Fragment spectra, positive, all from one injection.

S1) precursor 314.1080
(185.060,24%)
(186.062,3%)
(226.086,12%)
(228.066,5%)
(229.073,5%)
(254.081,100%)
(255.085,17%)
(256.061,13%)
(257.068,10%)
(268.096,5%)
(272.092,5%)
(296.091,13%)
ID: Ion C17H16NO5+, likely [M+H]+ of C17H15NO5; structure open. Confidence 0.71. Retention time: 445 s.
Fragment ions: 185.060 = C12H9O2+; 226.086 = C14H12NO2+; 228.066 = C13H10NO3+; 254.081 = C15H12NO3+; 256.061 = C14H10NO4+; 268.096 = C16H14NO3+; 272.092 = C15H14NO4+; 296.091 = C17H14NO4+

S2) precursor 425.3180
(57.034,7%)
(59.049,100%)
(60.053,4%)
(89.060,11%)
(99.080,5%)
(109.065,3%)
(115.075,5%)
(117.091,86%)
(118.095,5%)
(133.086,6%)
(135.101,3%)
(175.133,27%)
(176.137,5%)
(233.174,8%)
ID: Tentative composition C21H45O8+. Another ion of the same compound would help confirm this. Confidence 0.58. Retention time: 451 s.
Fragment ions: 57.034 = C3H5O+; 59.049 = C3H7O+; 89.060 = C4H9O2+; 99.080 = C6H11O+; 115.075 = C6H11O2+; 117.091 = C6H13O2+; 133.086 = C6H13O3+; 175.133 = C9H19O3+; 233.174 = C12H25O4+

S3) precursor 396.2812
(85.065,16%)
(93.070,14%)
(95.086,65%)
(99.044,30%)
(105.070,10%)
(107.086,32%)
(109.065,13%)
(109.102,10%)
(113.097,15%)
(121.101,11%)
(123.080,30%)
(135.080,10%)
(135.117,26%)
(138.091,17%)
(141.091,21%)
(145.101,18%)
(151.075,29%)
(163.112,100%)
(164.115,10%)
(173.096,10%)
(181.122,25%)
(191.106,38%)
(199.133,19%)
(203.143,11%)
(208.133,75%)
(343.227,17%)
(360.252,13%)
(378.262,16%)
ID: Tentative composition C22H38NO5+. Another ion of the same compound would help confirm this. Confidence 0.53. Retention time: 469 s.
Fragment ions: 85.065 = C5H9O+; 93.070 = C7H9+; 95.086 = C7H11+; 99.044 = C5H7O2+; 105.070 = C8H9+; 107.086 = C8H11+; 109.065 = C7H9O+; 109.102 = C8H13+; 113.097 = C7H13O+; 121.101 = C9H13+; 123.080 = C8H11O+; 135.080 = C9H11O+; 135.117 = C10H15+; 138.091 = C8H12NO+; 141.091 = C8H13O2+; 145.101 = C11H13+; 151.075 = C9H11O2+; 163.112 = C11H15O+; 173.096 = C12H13O+; 181.122 = C11H17O2+; 191.106 = C12H15O2+; 199.133 = C11H19O3+; 203.143 = C14H19O+; 208.133 = C12H18NO2+; 343.227 = C22H31O3+; 360.252 = C22H34NO3+; 378.262 = C22H36NO4+

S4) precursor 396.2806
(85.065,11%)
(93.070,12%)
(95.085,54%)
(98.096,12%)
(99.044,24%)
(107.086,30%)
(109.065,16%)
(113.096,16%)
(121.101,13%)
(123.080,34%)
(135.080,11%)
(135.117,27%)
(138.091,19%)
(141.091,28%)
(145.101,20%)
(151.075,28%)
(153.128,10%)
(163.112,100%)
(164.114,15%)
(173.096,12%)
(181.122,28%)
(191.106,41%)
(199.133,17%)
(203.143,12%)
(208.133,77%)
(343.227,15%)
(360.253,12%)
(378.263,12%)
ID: Tentative composition C22H38NO5+. Another ion of the same compound would help confirm this. Confidence 0.53. Retention time: 466 s.
Fragment ions: 85.065 = C5H9O+; 93.070 = C7H9+; 95.085 = C7H11+; 98.096 = C6H12N+; 99.044 = C5H7O2+; 107.086 = C8H11+; 109.065 = C7H9O+; 113.096 = C7H13O+; 121.101 = C9H13+; 123.080 = C8H11O+; 135.080 = C9H11O+; 135.117 = C10H15+; 138.091 = C8H12NO+; 141.091 = C8H13O2+; 145.101 = C11H13+; 151.075 = C9H11O2+; 153.128 = C10H17O+; 163.112 = C11H15O+; 173.096 = C12H13O+; 181.122 = C11H17O2+; 191.106 = C12H15O2+; 199.133 = C11H19O3+; 203.143 = C14H19O+; 208.133 = C12H18NO2+; 343.227 = C22H31O3+; 360.253 = C22H34NO3+; 378.263 = C22H36NO4+

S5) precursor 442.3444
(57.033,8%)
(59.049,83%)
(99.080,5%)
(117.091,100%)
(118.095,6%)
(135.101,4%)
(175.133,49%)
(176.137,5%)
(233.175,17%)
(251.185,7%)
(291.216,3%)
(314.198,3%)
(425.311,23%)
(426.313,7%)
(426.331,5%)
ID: [M+NH4]+ of C21H44O8, probably PPG (7), CC(O)COC(C)COC(C)COC(C)COC(C)COC(C)COC(C)CO. Likely class: Organooxygen compounds. Confidence 0.84. Retention time: 450 s.
Fragment ions: 57.033 = C3H5O+; 59.049 = C3H7O+; 99.080 = C6H11O+; 117.091 = C6H13O2+; 175.133 = C9H19O3+; 233.175 = C12H25O4+; 251.185 = C12H27O5+; 425.311 = C21H45O8+
Structure candidates for C21H44O8 [M+NH4]+, most likely first: PPG (7), CC(O)COC(C)COC(C)COC(C)COC(C)COC(C)COC(C)CO: 0.84; CC(O)COCC(C)OCC(C)OCC(C)OCC(C)OCC(C)OCC(C)O: 0.03; not listed: 0.13

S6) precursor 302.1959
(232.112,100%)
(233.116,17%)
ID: Tentative composition C22H24N+. Confidence 0.78. Retention time: 481 s.
Fragment ions: 232.112 = C17H14N+
Structure candidates for C22H24N [M]+, most likely first: CCCCC[n+]1ccc(-c2ccccc2)cc1-c1ccccc1 (in silico): 0.11; not listed: 0.89

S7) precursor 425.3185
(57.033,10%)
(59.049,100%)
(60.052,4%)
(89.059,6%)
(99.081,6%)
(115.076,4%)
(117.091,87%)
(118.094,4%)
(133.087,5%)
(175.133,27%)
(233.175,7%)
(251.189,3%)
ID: Tentative composition C21H45O8+. Another ion of the same compound would help confirm this. Confidence 0.58. Retention time: 450 s.
Fragment ions: 57.033 = C3H5O+; 59.049 = C3H7O+; 89.059 = C4H9O2+; 99.081 = C6H11O+; 117.091 = C6H13O2+; 133.087 = C6H13O3+; 175.133 = C9H19O3+; 233.175 = C12H25O4+

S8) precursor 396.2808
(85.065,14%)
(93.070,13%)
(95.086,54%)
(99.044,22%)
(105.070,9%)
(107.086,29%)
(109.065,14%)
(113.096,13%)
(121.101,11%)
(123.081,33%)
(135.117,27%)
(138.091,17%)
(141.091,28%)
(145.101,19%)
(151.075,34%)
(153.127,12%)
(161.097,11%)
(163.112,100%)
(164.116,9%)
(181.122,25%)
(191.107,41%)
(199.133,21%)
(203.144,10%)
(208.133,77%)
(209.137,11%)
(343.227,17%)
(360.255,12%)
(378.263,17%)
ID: Tentative composition C22H38NO5+. Another ion of the same compound would help confirm this. Confidence 0.54. Retention time: 467 s.
Fragment ions: 85.065 = C5H9O+; 93.070 = C7H9+; 95.086 = C7H11+; 99.044 = C5H7O2+; 105.070 = C8H9+; 107.086 = C8H11+; 109.065 = C7H9O+; 113.096 = C7H13O+; 121.101 = C9H13+; 123.081 = C8H11O+; 135.117 = C10H15+; 138.091 = C8H12NO+; 141.091 = C8H13O2+; 145.101 = C11H13+; 151.075 = C9H11O2+; 153.127 = C10H17O+; 161.097 = C11H13O+; 163.112 = C11H15O+; 181.122 = C11H17O2+; 191.107 = C12H15O2+; 199.133 = C11H19O3+; 203.144 = C14H19O+; 208.133 = C12H18NO2+; 343.227 = C22H31O3+; 360.255 = C22H34NO3+; 378.263 = C22H36NO4+

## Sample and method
Species: Salinispora arenicola
Acquired on: QToF Bruker Impact 2
Preparation in this study: Solid A1 agar culture 14 days at 28 C, biomass extracted 2 h with ethyl acetate, evaporated; analysed by LC-HRMS/MS on a Bruker Impact II QToF.
Material: culture extract
Strain: SH-78
Extract: ethyl acetate
Medium: A1 solid agar medium
Time: 14 days
Setting: solid culture
Study: Salinispora Arenicola Culture Solide 14 jours Acetate
Accession: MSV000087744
